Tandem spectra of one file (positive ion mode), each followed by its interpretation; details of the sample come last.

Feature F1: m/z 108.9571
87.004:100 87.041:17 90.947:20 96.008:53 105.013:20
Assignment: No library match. Formula: undetermined. Neutral losses: H2O to 90.947. It comes off at 12.3 min.

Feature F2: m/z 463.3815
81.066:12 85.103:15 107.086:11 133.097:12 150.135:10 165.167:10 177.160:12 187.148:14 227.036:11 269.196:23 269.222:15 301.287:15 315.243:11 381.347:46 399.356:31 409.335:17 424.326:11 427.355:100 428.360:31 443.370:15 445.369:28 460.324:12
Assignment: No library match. Formula: undetermined. Neutral losses: H2O to 445.369. Fragments with one fitting formula: 133.097 C5H13N2O2+, 107.086 C8H11+. It comes off at 8.0 min.

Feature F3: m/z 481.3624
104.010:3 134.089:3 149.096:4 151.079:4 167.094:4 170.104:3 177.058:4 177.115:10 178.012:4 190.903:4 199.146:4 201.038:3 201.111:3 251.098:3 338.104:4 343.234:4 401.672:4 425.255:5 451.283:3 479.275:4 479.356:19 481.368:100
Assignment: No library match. Formula: undetermined. Fragments with one fitting formula: 149.096 C10H13O+. It comes off at 8.0 min.

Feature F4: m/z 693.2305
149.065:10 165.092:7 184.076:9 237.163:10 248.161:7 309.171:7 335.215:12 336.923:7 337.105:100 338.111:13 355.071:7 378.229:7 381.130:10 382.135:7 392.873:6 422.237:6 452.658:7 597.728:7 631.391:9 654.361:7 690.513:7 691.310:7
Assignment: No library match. Formula: undetermined. It comes off at 5.0 min.

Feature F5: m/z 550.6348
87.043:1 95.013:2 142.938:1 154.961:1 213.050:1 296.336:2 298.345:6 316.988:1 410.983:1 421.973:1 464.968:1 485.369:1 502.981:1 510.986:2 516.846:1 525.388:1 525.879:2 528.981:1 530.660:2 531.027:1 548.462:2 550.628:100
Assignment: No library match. Formula: undetermined. Fragments with one fitting formula: 95.013 C5H3O2+, 87.043 C4H7O2+. It comes off at 10.5 min.

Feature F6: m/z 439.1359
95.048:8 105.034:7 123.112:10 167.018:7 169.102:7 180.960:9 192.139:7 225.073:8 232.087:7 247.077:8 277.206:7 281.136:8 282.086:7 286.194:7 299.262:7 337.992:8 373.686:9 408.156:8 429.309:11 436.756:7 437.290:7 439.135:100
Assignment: Tentative composition C22H24NaO8+. It comes off at 5.2 min.

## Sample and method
Organism or sample type: Homo sapiens
Mass spectrometer: maXis
Preparation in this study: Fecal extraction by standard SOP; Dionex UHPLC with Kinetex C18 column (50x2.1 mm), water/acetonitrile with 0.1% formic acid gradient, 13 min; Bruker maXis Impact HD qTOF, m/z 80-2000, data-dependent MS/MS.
Material: feces
Dataset: Danone fermentation study
Keywords: fecal, fermentation, fermented foods
